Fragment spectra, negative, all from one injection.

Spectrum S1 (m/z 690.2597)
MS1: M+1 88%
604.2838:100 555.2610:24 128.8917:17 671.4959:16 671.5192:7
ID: Ranked ion formulas (unconfirmed): C41H41NO7P-, score 0.21. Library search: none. tR 2.8 min. Collision energy 30.

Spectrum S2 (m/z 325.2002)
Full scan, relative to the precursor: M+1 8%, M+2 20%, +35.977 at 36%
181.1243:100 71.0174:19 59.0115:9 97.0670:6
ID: Tentative composition C18H29O5-. This scan alone may not settle the call. tR 2.5 min. Collision energy 30.

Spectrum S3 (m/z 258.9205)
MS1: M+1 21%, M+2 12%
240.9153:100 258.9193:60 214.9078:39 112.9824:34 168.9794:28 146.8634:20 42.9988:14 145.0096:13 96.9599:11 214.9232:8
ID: Likely inorganic or metal-containing ion. This scan alone may not settle the call. Estimated probability 0.78. tR 2.7 min. Collision energy 30.

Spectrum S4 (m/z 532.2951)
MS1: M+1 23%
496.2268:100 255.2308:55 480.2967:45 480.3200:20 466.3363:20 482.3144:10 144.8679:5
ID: Tentative composition C24H50ClNO7P-. What was isolated is the M+2 isotope of that ion. tR 2.7 min. Collision energy 30.

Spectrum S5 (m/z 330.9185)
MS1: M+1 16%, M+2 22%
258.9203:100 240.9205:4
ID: Likely metal adduct ion. Estimated probability 0.61. tR 2.6 min. Collision energy 30.

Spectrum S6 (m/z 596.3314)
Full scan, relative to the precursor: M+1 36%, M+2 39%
546.3406:100[C31H48NO7- (loss of CH3Cl)] 327.2305:86[C22H31O2-] 283.2419:17[C21H31-] 218.1025:15[C9H16NO5-] 501.2888:4
ID: Tentatively LDGCC 22:6, CCC=CCC=CCC=CCC=CCC=CCC=CCCC(=O)OCC(O)COC(OCC[N+](C)(C)C)C(=O)[O-] or a related isomer (C32H51NO7, [M+Cl]-). Estimated probability 0.52. tR 2.8 min. Collision energy 30.

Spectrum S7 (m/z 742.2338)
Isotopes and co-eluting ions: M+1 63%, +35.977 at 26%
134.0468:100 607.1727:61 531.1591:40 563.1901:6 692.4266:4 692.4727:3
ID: No formula scored well. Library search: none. tR 2.5 min. Collision energy 30.

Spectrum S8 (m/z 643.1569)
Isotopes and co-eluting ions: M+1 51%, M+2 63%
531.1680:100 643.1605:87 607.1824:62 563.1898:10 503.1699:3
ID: Precursor loses HCl to 607.1824, HPO3 to 563.1898. Ranked ion formulas (unconfirmed): C32H32ClO12-, score 0.11. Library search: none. tR 2.5 min. Collision energy 30.

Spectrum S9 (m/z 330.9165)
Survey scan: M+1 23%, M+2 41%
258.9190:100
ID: Likely metal adduct ion. Estimated probability 0.61. tR 2.7 min. Collision energy 30.

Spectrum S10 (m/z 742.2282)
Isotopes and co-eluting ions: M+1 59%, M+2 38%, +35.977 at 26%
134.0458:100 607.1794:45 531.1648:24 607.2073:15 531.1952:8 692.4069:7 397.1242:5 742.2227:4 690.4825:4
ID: Ranked ion formulas (unconfirmed): C43H36NO11-, score 0.29. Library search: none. tR 2.5 min. Collision energy 30.

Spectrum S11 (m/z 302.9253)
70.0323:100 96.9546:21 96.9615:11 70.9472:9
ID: Likely inorganic or metal-containing ion. This scan alone may not settle the call. Estimated probability 0.78. The spectrum may be mixed. tR 2.7 min. Collision energy 30.

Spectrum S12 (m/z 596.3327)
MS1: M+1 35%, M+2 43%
327.2321:100[C22H31O2-] 546.3430:91[C31H48NO7- (loss of CH3Cl)] 283.2412:19[C21H31-] 218.1017:10[C9H16NO5-] 501.2848:4 236.1139:3
ID: Tentatively LDGCC 22:6, CCC=CCC=CCC=CCC=CCC=CCC=CCCC(=O)OCC(O)COC(OCC[N+](C)(C)C)C(=O)[O-] or a related isomer (C32H51NO7, [M+Cl]-). Estimated probability 0.52. tR 2.7 min. Collision energy 30.

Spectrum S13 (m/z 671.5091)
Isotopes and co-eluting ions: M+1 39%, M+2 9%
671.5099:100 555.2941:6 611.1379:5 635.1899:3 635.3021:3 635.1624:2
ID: Tentative composition C37H72N2O6P-. This scan alone may not settle the call. tR 2.8 min. Collision energy 30.

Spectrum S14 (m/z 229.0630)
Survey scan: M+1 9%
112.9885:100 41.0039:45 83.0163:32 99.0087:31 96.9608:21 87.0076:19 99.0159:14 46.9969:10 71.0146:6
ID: Small ions: 99.0087 C4H3O3-, 71.0146 C3H3O2-, 41.0039 C2HO-. No formula scored well. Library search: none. tR 2.6 min. Collision energy 30.

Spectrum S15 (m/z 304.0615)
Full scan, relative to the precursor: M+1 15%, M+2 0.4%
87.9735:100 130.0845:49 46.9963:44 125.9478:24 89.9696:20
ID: Likely inorganic or metal-containing ion. This scan alone may not settle the call. Estimated probability 0.78. tR 2.8 min. Collision energy 30.

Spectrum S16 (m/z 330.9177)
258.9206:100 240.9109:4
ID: Likely metal adduct ion. Estimated probability 0.61. tR 2.7 min. Collision energy 30.

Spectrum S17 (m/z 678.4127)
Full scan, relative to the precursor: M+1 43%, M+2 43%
628.4205:100[C37H58NO7- (loss of CH3Cl)] 409.3098:64 365.3180:7 583.3652:4 218.1024:3
ID: Tentatively CCC=CCC=CCC=CCC=CCC=CCC=CCC=CCCCCCC(=O)OCC(O)COC(OCC[N+](C)(C)C)C(=O)[O-] or a related isomer (C38H61NO7, [M+Cl]-). Estimated probability 0.66. tR 2.8 min. Collision energy 30.

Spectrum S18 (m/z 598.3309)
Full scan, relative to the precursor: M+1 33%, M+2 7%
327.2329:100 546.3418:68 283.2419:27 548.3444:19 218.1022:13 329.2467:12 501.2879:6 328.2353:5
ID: Ranked ion formulas (unconfirmed): C27H53NO11P-, score 0.34. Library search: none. tR 2.7 min. Collision energy 30.

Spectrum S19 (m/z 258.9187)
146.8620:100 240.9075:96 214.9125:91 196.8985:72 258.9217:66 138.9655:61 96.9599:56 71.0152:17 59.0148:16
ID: Likely inorganic or metal-containing ion. Estimated probability 0.80. tR 2.6 min. Collision energy 30.

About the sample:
Species named by the depositors: Galaxea fascicularis, Clavularia inflata
Acquired on: ABI Sciex 6600 TripleTOF
This injection: material: whole coral holobiont; method: HILIC, negative mode; time: 72 h; treatment: heat stress (33 °C); chromatography: HILIC; ACQUITY UPLC BEH Amide (100 x 2.1mm,1.7um)
Study: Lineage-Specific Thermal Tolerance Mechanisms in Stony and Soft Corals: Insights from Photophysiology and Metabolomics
